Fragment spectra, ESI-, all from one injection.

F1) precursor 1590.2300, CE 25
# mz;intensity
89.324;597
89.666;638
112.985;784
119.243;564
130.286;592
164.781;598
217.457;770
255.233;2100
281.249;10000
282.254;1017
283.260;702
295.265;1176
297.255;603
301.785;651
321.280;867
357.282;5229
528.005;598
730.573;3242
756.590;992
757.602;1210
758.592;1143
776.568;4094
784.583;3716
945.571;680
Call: Probably PC O-38:4, C46H86NO7P, as [2M-H]-. This ion alone may not settle the call. Eluted at 679 s.
Annotated peaks: 255.233 C16H31O2- | 281.249 C18H33O2- | 295.265 C19H35O2- | 297.255 C17H33N2O2-

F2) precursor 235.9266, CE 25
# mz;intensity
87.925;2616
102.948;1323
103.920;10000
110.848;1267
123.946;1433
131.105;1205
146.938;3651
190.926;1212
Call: Likely inorganic or metal-containing ion. Eluted at 679 s.

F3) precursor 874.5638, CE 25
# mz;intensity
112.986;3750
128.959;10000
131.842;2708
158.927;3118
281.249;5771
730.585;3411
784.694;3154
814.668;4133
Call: Best ion formula, uncertain: C49H81NO10P-. Much of the strong signal is not assigned to this ion. Eluted at 679 s.

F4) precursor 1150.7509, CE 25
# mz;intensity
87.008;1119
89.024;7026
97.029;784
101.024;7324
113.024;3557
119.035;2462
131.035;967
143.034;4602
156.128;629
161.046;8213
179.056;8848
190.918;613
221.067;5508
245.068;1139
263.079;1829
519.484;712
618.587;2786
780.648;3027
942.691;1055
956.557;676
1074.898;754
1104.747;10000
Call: Ion formula C59H108NO20-; adduct and structure open. Class: Sphingolipids. A better scan would help confirm this. Eluted at 679 s.
Annotated peaks: 87.008 C3H3O3- | 97.029 C5H5O2- | 113.024 C5H5O3- | 119.035 C4H7O4- | 131.035 C5H7O4- | 161.046 C6H9O5- | 179.056 C6H11O6- | 221.067 C8H13O7- | 245.068 C10H13O7- | 942.691 C52H96NO13- | 1104.747 C58H106NO18-

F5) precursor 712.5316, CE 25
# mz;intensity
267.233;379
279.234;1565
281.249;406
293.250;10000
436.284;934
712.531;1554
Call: Best ion formula, uncertain: C40H75NO7P-. Eluted at 683 s.
Annotated peaks: 279.234 C18H31O2- | 281.249 C18H33O2- | 293.250 C19H33O2- | 436.284 C21H43NO6P- | 712.531 C40H75NO7P- (precursor)

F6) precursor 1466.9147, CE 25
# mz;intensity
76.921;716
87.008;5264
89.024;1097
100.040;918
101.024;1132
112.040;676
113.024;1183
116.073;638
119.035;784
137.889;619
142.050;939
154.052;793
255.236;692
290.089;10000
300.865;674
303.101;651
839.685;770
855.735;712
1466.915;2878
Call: Tentatively GM2 d20:1/22:0, CCCCCCCCCCCCCCCC=CC(O)C(COC1OC(CO)C(OC2OC(CO)C(OC3OC(CO)C(O)C(O)C3NC(C)=O)C(OC3(C(=O)O)CC(O)C(NC(C)=O)C(C(O)C(O)CO)O3)C2O)C(O)C1O)NC(=O)CCCCCCCCCCCCCCCCCCCCC or a related isomer (C73H133N3O26, [M-H]-). Eluted at 683 s.
Annotated peaks: 100.040 C4H6NO2- | 112.040 C5H6NO2- | 113.024 C5H5O3- | 116.073 C5H10NO2- | 119.035 C4H7O4- | 154.052 C7H8NO3- | 290.089 C11H16NO8- | 303.101 C15H15N2O5- | 1466.915 C73H132N3O26- (precursor)
Candidates for C73H133N3O26 [M-H]-, with the chance of each: GM2 d18:1/24:0, CCCCCCCCCCCCCC=CC(O)C(COC1OC(CO)C(OC2OC(CO)C(OC3OC(CO)C(O)C(O)C3NC(C)=O)C(OC3(C(=O)O)CC(O)C(NC(C)=O)C(C(O)C(O)CO)O3)C2O)C(O)C1O)NC(=O)CCCCCCCCCCCCCCCCCCCCCCC, p=30% | GM2 d20:1/22:0, CCCCCCCCCCCCCCCC=CC(O)C(COC1OC(CO)C(OC2OC(CO)C(OC3OC(CO)C(O)C(O)C3NC(C)=O)C(OC3(C(=O)O)CC(O)C(NC(C)=O)C(C(O)C(O)CO)O3)C2O)C(O)C1O)NC(=O)CCCCCCCCCCCCCCCCCCCCC, p=7% | not listed, p=63%

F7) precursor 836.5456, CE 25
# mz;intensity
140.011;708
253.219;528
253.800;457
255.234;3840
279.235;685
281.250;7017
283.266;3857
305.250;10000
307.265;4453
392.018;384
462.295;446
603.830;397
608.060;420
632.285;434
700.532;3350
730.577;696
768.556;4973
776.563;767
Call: Tentatively the lipid PE 38:3 (C43H80NO8P, [M-H+HCOONa]-). This ion alone may not settle the call. Eluted at 684 s.
Annotated peaks: 255.234 C16H31O2- | 281.250 C18H33O2- | 283.266 C18H35O2- | 305.250 C20H33O2- | 307.265 C20H35O2- | 700.532 C39H75NO7P-

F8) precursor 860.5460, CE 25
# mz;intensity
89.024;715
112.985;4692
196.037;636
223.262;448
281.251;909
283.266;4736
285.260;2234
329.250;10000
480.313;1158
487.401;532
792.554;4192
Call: Tentatively the lipid PE 40:5 (C45H80NO8P, [M-H+HCOONa]-). This ion alone may not settle the call. Eluted at 684 s.
Annotated peaks: 89.024 C3H5O3- | 112.985 C2H2NaO4- | 283.266 C18H35O2- | 285.260 C21H33- | 329.250 C22H33O2- | 487.401 C28H55O6-

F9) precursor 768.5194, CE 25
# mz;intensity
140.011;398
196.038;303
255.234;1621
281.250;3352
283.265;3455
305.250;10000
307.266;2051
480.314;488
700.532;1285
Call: Probably PE O-34:2, C39H76NO7P, as [M-H+HCOONa]-. This ion alone may not settle the call. The spectrum may be mixed. Eluted at 685 s.
Annotated peaks: 255.234 C16H31O2- | 281.250 C18H33O2- | 283.265 C18H35O2- | 305.250 C20H33O2- | 307.266 C20H35O2- | 700.532 C39H75NO7P-

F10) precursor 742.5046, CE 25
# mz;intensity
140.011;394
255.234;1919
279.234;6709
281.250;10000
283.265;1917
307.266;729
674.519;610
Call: Tentative formulas, best first: C42H68N3O8-, score 0.36. The spectrum may be mixed. Eluted at 686 s.

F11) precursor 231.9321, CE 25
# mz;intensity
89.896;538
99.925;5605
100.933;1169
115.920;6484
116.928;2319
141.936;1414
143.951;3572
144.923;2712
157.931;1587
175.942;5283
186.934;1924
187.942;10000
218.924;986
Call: Likely inorganic or metal-containing ion. Eluted at 687 s.

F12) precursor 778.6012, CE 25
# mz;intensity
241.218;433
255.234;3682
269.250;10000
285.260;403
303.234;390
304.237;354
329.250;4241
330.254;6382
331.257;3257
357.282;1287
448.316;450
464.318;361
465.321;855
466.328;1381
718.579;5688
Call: Tentatively the lipid PC O-33:0 (C41H84NO7P, [M+HCOO]-). Eluted at 693 s.
Annotated peaks: 241.218 C15H29O2- | 255.234 C16H31O2- | 269.250 C17H33O2- | 285.260 C21H33- | 329.250 C22H33O2- | 357.282 C24H37O2- | 718.579 C40H81NO7P-

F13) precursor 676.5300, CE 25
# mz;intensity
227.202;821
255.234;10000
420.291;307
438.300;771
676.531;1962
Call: C37H75NO7P-; most likely C37H76NO7P as [M-H]-. No structure assigned. Eluted at 693 s.
Annotated peaks: 227.202 C14H27O2- | 255.234 C16H31O2- | 438.300 C21H45NO6P- | 676.531 C37H75NO7P- (precursor)

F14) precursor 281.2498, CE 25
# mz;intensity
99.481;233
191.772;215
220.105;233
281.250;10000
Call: Best ion formula, uncertain: C18H33O2-. A better scan would help confirm this. Eluted at 694 s.

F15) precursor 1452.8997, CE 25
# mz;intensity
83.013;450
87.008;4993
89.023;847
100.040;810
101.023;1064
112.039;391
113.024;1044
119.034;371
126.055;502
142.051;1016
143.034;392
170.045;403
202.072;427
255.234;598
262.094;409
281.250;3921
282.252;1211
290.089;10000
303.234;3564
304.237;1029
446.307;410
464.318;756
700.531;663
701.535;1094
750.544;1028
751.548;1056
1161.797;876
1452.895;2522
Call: Tentatively GM2 d20:1/21:0, CCCCCCCCCCCCCCCC=CC(O)C(COC1OC(CO)C(OC2OC(CO)C(OC3OC(CO)C(O)C(O)C3NC(C)=O)C(OC3(C(=O)O)CC(O)C(NC(C)=O)C(C(O)C(O)CO)O3)C2O)C(O)C1O)NC(=O)CCCCCCCCCCCCCCCCCCCC or a related isomer (C72H131N3O26, [M-H]-). Eluted at 695 s.
Annotated peaks: 113.024 C3H3N3O2-• | 126.055 C6H8NO2- | 142.051 C6H8NO3- | 255.234 C16H31O2- | 262.094 C10H16NO7- | 281.250 C18H33O2- | 290.089 C11H16NO8- | 303.234 C20H31O2- | 446.307 C30H40NO2- | 464.318 C30H42NO3- | 1452.895 C72H130N3O26- (precursor)
Candidates for C72H131N3O26 [M-H]-, with the chance of each: GM2 d18:1/23:0, CCCCCCCCCCCCCC=CC(O)C(COC1OC(CO)C(OC2OC(CO)C(OC3OC(CO)C(O)C(O)C3NC(C)=O)C(OC3(C(=O)O)CC(O)C(NC(C)=O)C(C(O)C(O)CO)O3)C2O)C(O)C1O)NC(=O)CCCCCCCCCCCCCCCCCCCCCC, p=23% | GM2 d20:1/21:0, CCCCCCCCCCCCCCCC=CC(O)C(COC1OC(CO)C(OC2OC(CO)C(OC3OC(CO)C(O)C(O)C3NC(C)=O)C(OC3(C(=O)O)CC(O)C(NC(C)=O)C(C(O)C(O)CO)O3)C2O)C(O)C1O)NC(=O)CCCCCCCCCCCCCCCCCCCC, p=4% | not listed, p=73%

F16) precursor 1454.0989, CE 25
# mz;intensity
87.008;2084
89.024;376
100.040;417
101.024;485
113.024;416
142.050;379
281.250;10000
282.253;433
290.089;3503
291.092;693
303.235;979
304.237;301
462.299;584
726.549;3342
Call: Probably PE O-36:3, C41H78NO7P, as [2M-H]-. This ion alone may not settle the call. The spectrum may be mixed. Eluted at 695 s.
Annotated peaks: 101.024 C4H5O3- | 281.250 C18H33O2- | 290.089 C11H16NO8- | 303.235 C20H31O2-

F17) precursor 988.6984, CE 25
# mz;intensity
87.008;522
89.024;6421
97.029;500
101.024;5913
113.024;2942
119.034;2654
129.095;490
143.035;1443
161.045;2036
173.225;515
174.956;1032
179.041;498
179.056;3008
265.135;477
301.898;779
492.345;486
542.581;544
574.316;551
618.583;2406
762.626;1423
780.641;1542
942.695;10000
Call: Ion formula C53H98NO15-; adduct and structure open. Eluted at 696 s.

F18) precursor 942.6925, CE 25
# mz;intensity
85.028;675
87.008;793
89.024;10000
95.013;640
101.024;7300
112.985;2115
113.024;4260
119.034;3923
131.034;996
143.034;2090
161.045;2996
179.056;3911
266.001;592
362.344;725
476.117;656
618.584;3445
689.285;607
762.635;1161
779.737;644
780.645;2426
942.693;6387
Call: Ion formula C52H96NO13-; adduct and structure open. Eluted at 698 s.

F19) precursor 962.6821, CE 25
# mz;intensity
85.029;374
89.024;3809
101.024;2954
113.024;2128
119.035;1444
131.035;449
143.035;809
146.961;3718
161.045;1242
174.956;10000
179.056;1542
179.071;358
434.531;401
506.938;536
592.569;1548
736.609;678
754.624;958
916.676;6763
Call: Ion formula C51H96NO15-; adduct and structure open. Eluted at 698 s.

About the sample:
Species: Homo sapiens
Mass spectrometer: ABI Sciex 6600 TripleTOF
Study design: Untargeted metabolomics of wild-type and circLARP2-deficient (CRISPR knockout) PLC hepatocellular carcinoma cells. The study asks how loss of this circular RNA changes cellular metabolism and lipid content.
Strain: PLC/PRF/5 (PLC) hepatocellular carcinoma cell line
Material: Cultured cells
Genotype: wild type
Run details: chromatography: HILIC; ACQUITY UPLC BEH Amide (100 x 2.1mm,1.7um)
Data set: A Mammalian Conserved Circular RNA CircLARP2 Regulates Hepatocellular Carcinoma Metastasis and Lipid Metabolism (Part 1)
